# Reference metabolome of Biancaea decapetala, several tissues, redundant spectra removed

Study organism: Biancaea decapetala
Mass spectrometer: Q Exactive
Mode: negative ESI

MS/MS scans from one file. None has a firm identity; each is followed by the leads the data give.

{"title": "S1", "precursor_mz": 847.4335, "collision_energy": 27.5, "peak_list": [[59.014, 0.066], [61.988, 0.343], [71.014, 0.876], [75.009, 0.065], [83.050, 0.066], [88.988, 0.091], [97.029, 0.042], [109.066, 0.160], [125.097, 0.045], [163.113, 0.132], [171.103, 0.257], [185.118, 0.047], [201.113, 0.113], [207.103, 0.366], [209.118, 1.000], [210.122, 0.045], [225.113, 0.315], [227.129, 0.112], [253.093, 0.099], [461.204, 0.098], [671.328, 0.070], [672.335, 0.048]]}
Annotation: By mass alone: 171.103 C9H15O3-, 109.066 C7H9O-, 71.014 C3H3O2-.

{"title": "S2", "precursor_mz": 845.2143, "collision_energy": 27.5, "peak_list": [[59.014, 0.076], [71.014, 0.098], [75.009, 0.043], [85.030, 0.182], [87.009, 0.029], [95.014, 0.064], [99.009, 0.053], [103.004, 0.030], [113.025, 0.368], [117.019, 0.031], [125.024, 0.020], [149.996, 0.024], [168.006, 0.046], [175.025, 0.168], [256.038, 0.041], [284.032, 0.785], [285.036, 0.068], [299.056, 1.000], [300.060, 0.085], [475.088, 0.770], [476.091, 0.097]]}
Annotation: Likely formula C39H42O21 ([M-H]-, ion C39H41O21-). (p = 0.79)

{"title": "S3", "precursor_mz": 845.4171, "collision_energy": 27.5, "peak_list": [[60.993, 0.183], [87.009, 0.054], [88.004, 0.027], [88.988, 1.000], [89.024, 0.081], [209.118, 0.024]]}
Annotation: By mass alone: 89.024 C3H5O3-, 87.009 C3H3O3-.

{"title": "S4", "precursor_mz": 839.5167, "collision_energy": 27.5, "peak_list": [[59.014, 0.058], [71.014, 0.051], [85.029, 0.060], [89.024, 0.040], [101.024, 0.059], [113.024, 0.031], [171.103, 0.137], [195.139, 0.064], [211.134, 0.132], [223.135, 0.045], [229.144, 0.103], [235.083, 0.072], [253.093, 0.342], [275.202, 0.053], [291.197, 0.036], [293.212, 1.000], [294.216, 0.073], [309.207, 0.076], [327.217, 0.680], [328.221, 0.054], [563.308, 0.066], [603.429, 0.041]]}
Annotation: By mass alone: 171.103 C9H15O3-, 101.024 C4H5O3-, 85.029 C4H5O2-.

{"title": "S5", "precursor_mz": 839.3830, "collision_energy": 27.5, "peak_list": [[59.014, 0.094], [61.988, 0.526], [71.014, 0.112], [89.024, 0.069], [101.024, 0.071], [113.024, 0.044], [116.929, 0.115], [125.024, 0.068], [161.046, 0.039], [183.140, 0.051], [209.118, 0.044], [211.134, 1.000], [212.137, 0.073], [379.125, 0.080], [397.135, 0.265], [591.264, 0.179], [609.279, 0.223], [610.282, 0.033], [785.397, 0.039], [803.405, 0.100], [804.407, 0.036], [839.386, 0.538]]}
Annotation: By mass alone: 101.024 C4H5O3-, 71.014 C3H3O2-, 59.014 C2H3O2-.

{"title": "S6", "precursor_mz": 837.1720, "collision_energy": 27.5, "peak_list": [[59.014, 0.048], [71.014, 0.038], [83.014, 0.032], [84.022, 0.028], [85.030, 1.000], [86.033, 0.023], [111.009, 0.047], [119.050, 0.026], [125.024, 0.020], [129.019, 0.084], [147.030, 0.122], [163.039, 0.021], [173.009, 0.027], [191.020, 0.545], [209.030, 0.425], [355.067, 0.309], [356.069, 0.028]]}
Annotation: By mass alone: 147.030 C5H7O5-, 129.019 C5H5O4-, 85.030 C4H5O2-.

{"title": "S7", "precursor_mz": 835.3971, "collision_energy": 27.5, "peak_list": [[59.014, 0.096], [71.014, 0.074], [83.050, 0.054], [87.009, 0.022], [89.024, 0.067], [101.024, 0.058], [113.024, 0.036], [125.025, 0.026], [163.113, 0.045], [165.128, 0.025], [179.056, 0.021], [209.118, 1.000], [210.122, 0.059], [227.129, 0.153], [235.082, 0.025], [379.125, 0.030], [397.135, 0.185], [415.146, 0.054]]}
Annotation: By mass alone: 89.024 C3H5O3-, 71.014 C3H3O2-, 59.014 C2H3O2-.

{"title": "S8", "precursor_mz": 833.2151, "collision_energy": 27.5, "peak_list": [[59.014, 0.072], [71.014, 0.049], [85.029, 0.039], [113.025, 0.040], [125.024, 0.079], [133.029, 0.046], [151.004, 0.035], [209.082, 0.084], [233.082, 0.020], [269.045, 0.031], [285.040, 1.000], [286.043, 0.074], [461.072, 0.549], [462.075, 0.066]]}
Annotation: Peaks explained: 461.072 C21H17O12-, 285.040 C15H9O6-, 209.082 C11H13O4-. Ion formula probably C38H41O21-. (p = 0.65)

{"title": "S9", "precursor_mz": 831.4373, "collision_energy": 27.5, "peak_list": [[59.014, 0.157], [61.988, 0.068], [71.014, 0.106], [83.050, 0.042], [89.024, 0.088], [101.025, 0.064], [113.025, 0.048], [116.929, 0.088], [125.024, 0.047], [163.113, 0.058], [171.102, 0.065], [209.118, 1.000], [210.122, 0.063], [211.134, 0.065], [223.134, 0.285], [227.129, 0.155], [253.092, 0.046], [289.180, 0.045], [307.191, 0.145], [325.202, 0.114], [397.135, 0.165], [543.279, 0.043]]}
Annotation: By mass alone: 89.024 C3H5O3-, 71.014 C3H3O2-, 59.014 C2H3O2-.

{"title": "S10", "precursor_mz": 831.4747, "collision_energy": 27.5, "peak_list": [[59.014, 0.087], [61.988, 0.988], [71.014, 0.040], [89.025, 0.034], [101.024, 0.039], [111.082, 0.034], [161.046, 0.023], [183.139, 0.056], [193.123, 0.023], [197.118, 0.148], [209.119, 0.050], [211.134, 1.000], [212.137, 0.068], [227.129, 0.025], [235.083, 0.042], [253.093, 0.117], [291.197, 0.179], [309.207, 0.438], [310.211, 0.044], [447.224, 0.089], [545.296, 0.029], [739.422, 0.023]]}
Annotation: Ion formula probably C42H71O16-. (p = 0.77)

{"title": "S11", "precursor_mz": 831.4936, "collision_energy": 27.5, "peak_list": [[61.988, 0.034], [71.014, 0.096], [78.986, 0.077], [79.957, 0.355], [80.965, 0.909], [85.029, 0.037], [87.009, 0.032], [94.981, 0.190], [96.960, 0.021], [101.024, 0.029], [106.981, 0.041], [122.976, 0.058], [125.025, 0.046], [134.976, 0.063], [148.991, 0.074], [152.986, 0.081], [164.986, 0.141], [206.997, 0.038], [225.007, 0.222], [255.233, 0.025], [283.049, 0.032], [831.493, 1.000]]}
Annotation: By mass alone: 125.025 C6H5O3-, 71.014 C3H3O2-.

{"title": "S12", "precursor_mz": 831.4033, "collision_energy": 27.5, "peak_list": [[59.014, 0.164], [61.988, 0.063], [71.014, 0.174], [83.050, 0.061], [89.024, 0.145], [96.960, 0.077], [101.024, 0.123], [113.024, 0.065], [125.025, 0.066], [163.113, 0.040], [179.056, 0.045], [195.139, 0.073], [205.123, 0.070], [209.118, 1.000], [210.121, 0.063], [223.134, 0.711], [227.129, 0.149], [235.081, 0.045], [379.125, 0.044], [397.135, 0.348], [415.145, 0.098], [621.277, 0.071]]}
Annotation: By mass alone: 89.024 C3H5O3-, 71.014 C3H3O2-, 59.014 C2H3O2-.

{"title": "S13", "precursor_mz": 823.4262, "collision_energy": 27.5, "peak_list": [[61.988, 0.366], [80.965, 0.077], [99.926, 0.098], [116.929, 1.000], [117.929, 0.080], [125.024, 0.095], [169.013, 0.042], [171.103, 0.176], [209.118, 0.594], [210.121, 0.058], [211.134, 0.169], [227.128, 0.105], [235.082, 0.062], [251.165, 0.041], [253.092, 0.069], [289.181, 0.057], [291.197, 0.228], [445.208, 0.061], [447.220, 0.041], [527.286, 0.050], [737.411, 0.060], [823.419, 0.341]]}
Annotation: By mass alone: 171.103 C9H15O3-, 125.024 C6H5O3-.

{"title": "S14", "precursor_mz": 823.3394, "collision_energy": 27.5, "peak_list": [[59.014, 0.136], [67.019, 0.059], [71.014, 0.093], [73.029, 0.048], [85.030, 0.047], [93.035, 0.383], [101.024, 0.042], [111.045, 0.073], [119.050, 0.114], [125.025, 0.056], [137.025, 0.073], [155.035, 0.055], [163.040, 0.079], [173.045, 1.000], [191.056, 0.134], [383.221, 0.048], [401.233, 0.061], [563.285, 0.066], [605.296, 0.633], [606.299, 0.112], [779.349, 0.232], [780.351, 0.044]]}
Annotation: Fragment formulas: 779.349 C39H55O16-, 605.296 C32H45O11-, 173.045 C7H9O5-, 93.035 C6H5O-. Ion formula probably C40H55O18-. (p = 0.83)

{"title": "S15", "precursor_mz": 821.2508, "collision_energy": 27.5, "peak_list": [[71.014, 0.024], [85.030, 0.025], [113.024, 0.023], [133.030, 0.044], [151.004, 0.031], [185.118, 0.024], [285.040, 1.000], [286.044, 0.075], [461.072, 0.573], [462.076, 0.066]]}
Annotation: Ion formula probably C38H45O20-. (p = 0.70)
